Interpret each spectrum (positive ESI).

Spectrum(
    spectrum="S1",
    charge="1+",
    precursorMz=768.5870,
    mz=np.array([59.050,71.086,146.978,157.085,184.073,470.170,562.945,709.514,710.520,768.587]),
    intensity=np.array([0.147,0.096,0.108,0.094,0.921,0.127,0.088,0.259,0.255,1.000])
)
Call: The ion is C44H83NO7P+. Class: Glycerophospholipids. A better scan would help confirm this. Estimated probability 0.95. Retention 14.6 min.

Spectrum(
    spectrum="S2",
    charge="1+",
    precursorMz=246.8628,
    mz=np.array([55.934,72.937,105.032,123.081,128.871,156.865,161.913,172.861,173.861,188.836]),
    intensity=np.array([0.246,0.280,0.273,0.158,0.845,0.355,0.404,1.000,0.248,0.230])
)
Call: Reads as inorganic or metal-containing ion. Estimated probability 0.65. Retention 15.4 min.

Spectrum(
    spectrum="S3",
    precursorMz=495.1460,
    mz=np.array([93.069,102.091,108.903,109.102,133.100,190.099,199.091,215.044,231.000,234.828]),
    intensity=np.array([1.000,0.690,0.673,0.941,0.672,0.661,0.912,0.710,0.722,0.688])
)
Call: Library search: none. No confident formula. Low-mass fragments fit 133.100 C10H13+, 93.069 C7H9+. Retention 14.8 min.

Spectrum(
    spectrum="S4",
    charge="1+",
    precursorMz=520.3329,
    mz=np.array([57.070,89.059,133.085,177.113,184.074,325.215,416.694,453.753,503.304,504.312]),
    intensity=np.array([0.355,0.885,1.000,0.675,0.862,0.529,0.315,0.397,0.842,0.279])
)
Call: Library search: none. No confident formula. Neutral losses: NH3 to 503.304. Low-mass fragments fit 57.070 C4H9+. Retention 14.8 min.

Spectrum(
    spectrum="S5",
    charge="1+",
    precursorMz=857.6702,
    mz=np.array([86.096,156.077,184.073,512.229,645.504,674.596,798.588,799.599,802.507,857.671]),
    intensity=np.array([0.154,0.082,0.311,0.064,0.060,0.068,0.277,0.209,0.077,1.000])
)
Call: The ion is C46H95N2NaO8P+. Another ion of the same compound would help confirm this. Retention 14.5 min.

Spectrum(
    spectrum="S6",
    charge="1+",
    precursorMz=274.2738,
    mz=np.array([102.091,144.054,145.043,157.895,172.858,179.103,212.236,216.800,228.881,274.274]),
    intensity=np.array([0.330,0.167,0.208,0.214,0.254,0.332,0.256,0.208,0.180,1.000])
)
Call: The ion is C16H36NO2+. Retention 15.3 min.

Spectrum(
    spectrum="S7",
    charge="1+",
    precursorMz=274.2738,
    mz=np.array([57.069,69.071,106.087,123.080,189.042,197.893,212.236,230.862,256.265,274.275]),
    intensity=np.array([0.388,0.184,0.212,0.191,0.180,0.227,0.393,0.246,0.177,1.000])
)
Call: The ion is C16H36NO2+. Retention 14.8 min.

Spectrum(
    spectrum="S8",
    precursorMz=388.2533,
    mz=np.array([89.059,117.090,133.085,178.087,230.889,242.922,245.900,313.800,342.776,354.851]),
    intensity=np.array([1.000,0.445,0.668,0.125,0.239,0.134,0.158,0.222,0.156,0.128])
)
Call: Best ion formula, uncertain: C16H38NO9+. Retention 15.2 min.

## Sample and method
Species: Tunicata
MS platform: 6545 Q-TOF LC/MS
Study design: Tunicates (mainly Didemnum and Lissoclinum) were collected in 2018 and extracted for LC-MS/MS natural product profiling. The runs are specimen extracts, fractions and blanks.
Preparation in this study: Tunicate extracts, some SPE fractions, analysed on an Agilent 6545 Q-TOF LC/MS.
Method: Agilent 6545 Q-TOF LC/MS
Material: tunicate
Dataset: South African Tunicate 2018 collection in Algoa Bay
Keywords: tunicate, Didemnum, lissoclinum, Proteobacteria, Natural Product, South African
Repository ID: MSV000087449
